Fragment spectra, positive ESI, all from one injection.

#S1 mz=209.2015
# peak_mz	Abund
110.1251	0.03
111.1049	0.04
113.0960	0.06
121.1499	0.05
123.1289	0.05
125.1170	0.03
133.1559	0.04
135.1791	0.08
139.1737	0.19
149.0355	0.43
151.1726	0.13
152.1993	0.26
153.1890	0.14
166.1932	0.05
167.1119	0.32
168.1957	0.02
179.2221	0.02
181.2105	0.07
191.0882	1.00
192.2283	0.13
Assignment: Reads as siloxane background ion. This scan alone may not settle the call. (p = 0.93). Retention time: 10.7 min.

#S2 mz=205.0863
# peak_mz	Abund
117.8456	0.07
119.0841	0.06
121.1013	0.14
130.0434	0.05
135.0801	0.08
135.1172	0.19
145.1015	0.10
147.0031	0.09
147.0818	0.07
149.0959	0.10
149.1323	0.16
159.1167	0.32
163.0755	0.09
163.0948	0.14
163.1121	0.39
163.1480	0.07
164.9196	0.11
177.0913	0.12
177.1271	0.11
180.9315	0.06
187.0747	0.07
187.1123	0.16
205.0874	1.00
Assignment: Tentative composition C12H13O3+. This scan alone may not settle the call. Retention time: 10.6 min.

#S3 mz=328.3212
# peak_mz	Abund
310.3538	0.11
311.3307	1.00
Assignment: Tentative composition C20H42NO2+. Some main peaks are unassigned, so the spectrum may be mixed. Retention time: 10.8 min.

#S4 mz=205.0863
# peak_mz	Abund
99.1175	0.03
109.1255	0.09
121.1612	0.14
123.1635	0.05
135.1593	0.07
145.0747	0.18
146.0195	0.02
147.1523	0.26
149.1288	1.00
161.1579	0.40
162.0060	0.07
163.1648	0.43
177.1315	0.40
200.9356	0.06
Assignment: Tentative composition C12H13O3+. This scan alone may not settle the call. Some main peaks are unassigned, so the spectrum may be mixed. Retention time: 10.6 min.

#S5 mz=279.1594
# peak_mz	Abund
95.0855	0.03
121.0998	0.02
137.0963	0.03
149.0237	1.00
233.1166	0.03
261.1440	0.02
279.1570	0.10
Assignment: C16H23O4+; most likely C16H22O4 as [M+H]+. No structure assigned. Class: Benzene and substituted derivatives. (p = 0.95). Retention time: 10.6 min.
Fragment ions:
- 279.1570: C16H23O4+ (precursor)
- 149.0237: C8H5O3+
Structure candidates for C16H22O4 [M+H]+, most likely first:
- 0.30 Dibutyl phthalate, CCCCOC(=O)c1ccccc1C(=O)OCCCC
- 0.11 Diisobutyl phthalate, CC(C)COC(=O)c1ccccc1C(=O)OCC(C)C
- 0.07 MEHP, CCCCC(CC)COC(=O)c1ccccc1C(=O)O
- 0.05 Octyl hydrogen phthalate, CCCCCCCCOC(=O)c1ccccc1C(=O)O
- 0.47 other

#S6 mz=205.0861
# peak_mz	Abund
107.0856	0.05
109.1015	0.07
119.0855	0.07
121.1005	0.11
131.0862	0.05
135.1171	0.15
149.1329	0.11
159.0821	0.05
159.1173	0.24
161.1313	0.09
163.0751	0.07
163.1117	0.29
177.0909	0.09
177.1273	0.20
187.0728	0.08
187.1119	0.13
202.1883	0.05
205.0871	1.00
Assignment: Tentative composition C12H13O3+. This scan alone may not settle the call. Retention time: 10.8 min.

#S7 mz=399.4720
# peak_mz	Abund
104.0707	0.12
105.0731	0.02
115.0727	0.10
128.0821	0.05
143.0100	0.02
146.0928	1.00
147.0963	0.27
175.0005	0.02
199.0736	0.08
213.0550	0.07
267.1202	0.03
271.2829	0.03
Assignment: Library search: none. No formula scored well. By mass alone: 146.0928 C5H12N3O2+, 104.0707 C4H10NO2+. Retention time: 10.9 min.

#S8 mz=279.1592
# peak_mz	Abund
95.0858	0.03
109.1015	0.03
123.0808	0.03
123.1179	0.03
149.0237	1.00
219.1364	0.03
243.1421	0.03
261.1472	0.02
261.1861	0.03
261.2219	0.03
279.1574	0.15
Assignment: Tentatively Dibutyl phthalate, CCCCOC(=O)c1ccccc1C(=O)OCCCC or a related isomer (C16H22O4, [M+H]+). Class: Benzene and substituted derivatives. (p = 0.51). Retention time: 11.2 min.
Fragment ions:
- 279.1574: C16H23O4+ (precursor)
- 149.0237: C8H5O3+
Structure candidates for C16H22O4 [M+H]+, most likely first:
- 0.51 Dibutyl phthalate, CCCCOC(=O)c1ccccc1C(=O)OCCCC
- 0.07 Diisobutyl phthalate, CC(C)COC(=O)c1ccccc1C(=O)OCC(C)C
- 0.05 MEHP, CCCCC(CC)COC(=O)c1ccccc1C(=O)O
- 0.37 other

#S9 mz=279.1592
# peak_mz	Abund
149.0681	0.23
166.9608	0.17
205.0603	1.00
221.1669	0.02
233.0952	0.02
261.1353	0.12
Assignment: Ion formula C16H23O4+; adduct and structure open. This scan alone may not settle the call. Some main peaks are unassigned, so the spectrum may be mixed. Retention time: 11.2 min.

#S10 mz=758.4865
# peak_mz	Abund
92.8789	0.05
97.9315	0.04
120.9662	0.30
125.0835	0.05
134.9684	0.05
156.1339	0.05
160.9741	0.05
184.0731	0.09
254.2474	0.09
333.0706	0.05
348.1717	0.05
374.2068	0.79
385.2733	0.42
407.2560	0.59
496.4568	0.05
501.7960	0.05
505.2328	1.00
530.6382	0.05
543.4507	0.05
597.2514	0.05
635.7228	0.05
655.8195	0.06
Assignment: Tentative composition C44H64N5O6+. Another ion of the same compound would help confirm this. (p = 0.51). Retention time: 10.6 min.
Fragment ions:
- 407.2560: C22H35N2O5+
- 374.2068: C20H28N3O4+
- 348.1717: C21H22N3O2+

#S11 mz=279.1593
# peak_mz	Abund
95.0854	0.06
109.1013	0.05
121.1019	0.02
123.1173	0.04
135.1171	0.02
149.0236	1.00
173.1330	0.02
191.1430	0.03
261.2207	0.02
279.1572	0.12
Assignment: Tentatively Dibutyl phthalate, CCCCOC(=O)c1ccccc1C(=O)OCCCC or a related isomer (C16H22O4, [M+H]+). (p = 0.51). Retention time: 10.9 min.
Fragment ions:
- 279.1572: C16H23O4+ (precursor)
- 149.0236: C8H5O3+
- 109.1013: C8H13+
- 95.0854: C7H11+
Structure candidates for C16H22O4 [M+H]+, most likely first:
- 0.51 Dibutyl phthalate, CCCCOC(=O)c1ccccc1C(=O)OCCCC
- 0.07 Diisobutyl phthalate, CC(C)COC(=O)c1ccccc1C(=O)OCC(C)C
- 0.05 MEHP, CCCCC(CC)COC(=O)c1ccccc1C(=O)O
- 0.37 other

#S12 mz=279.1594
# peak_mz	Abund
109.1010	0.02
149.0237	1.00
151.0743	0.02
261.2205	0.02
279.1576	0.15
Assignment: Tentatively Dibutyl phthalate, CCCCOC(=O)c1ccccc1C(=O)OCCCC or a related isomer (C16H22O4, [M+H]+). This scan alone may not settle the call. (p = 0.66). Retention time: 10.7 min.
Fragment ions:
- 279.1576: C16H23O4+ (precursor)
- 149.0237: C8H5O3+
Structure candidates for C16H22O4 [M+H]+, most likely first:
- 0.66 Dibutyl phthalate, CCCCOC(=O)c1ccccc1C(=O)OCCCC
- 0.05 Diisobutyl phthalate, CC(C)COC(=O)c1ccccc1C(=O)OCC(C)C
- 0.29 other

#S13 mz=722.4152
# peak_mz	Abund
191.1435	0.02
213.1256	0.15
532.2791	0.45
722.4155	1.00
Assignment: Tentatively Antioxidant TH-1790, Cc1cc(C(C)(C)C)c(O)c(C)c1Cn1c(=O)n(Cc2c(C)cc(C(C)(C)C)c(O)c2C)c(=O)n(Cc2c(C)cc(C(C)(C)C)c(O)c2C)c1=O (C42H57N3O6, [M+Na]+). Class: Benzene and substituted derivatives. (p = 0.57). Retention time: 10.6 min.
Fragment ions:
- 722.4155: C42H57N3NaO6+ (precursor)
- 532.2791: C29H39N3NaO5+
- 213.1256: C13H18NaO+
- 191.1435: C13H19O+
Structure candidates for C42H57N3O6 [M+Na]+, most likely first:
- 0.57 Antioxidant TH-1790, Cc1cc(C(C)(C)C)c(O)c(C)c1Cn1c(=O)n(Cc2c(C)cc(C(C)(C)C)c(O)c2C)c(=O)n(Cc2c(C)cc(C(C)(C)C)c(O)c2C)c1=O
- 0.04 CCc1cc(Cn2c(=O)n(Cc3cc(CC)c(O)c(C(C)(C)C)c3)c(=O)n(Cc3cc(CC)c(O)c(C(C)(C)C)c3)c2=O)cc(C(C)(C)C)c1O
- 0.04 CC(C)c1cc(Cn2c(=O)n(Cc3cc(C(C)C)c(O)c(C(C)C)c3)c(=O)n(Cc3cc(C(C)C)c(O)c(C(C)C)c3)c2=O)cc(C(C)C)c1O
- 0.35 other

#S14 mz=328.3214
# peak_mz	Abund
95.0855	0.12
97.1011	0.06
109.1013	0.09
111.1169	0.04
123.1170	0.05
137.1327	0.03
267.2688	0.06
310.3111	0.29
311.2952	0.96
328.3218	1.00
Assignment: Likely NAE 18:0, CCCCCCCCCCCCCCCCCC(=O)NCCO or a close isomer (C20H41NO2, [M+H]+). Class: Organonitrogen compounds. (p = 0.70). Retention time: 10.7 min.
Fragment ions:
- 328.3218: C20H42NO2+ (precursor)
- 311.2952: C20H39O2+ loss of NH3
- 310.3111: C20H40NO+ loss of H2O
- 267.2688: C18H35O+ loss of C2H7NO
- 123.1170: C9H15+
- 109.1013: C8H13+
- 97.1011: C7H13+
- 95.0855: C7H11+
Structure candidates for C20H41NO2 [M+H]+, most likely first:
- 0.70 NAE 18:0, CCCCCCCCCCCCCCCCCC(=O)NCCO
- 0.30 other

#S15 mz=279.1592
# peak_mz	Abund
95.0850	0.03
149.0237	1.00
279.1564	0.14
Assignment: Tentatively Dibutyl phthalate, CCCCOC(=O)c1ccccc1C(=O)OCCCC or a related isomer (C16H22O4, [M+H]+). (p = 0.52). Retention time: 11.0 min.
Fragment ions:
- 279.1564: C16H23O4+ (precursor)
- 149.0237: C8H5O3+
Structure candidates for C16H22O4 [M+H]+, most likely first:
- 0.52 Dibutyl phthalate, CCCCOC(=O)c1ccccc1C(=O)OCCCC
- 0.05 Diisobutyl phthalate, CC(C)COC(=O)c1ccccc1C(=O)OCC(C)C
- 0.04 Octyl hydrogen phthalate, CCCCCCCCOC(=O)c1ccccc1C(=O)O
- 0.39 other

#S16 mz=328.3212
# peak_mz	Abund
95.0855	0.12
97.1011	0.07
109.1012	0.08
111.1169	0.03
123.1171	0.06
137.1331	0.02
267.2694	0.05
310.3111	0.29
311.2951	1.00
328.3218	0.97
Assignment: Likely NAE 18:0, CCCCCCCCCCCCCCCCCC(=O)NCCO or a close isomer (C20H41NO2, [M+H]+). Class: Organonitrogen compounds. (p = 0.70). Retention time: 10.8 min.
Fragment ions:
- 328.3218: C20H42NO2+ (precursor)
- 311.2951: C20H39O2+ loss of NH3
- 310.3111: C20H40NO+ loss of H2O
- 267.2694: C18H35O+ loss of C2H7NO
- 123.1171: C9H15+
- 109.1012: C8H13+
- 97.1011: C7H13+
- 95.0855: C7H11+
Structure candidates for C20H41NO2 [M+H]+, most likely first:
- 0.70 NAE 18:0, CCCCCCCCCCCCCCCCCC(=O)NCCO
- 0.30 other

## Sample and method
Source: Homo sapiens
Instrument: LTQ Velos ETD
Sample metadata: material: cerebrospinal fluid; method: lipidomics LC-MS/MS positive mode; clinical group: reference population (no known metabolic disease)
Data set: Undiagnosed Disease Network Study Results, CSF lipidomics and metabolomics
